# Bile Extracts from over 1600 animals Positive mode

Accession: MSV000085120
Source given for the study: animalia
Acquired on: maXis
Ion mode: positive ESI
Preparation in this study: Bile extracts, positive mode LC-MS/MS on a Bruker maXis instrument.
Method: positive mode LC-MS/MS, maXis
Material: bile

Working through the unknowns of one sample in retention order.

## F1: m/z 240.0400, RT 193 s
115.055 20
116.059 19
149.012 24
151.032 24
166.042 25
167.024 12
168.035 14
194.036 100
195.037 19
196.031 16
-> Formula candidates: C11H11ClNO3+ (score 0.16, explains 58%).

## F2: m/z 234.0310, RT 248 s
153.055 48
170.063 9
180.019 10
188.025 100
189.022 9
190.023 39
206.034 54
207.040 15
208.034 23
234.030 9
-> Mass differences fit CH2O2 to 188.025.

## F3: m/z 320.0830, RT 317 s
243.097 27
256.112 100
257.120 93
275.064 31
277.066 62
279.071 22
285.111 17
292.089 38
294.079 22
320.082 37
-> Best ion formula, uncertain: C20H15ClNO+. Estimated probability 0.56.
Fragment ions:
  m/z 320.082 precursor
  m/z 292.089 C19H15ClN+
  m/z 275.064 C19H12Cl+
  m/z 256.112 C19H14N+
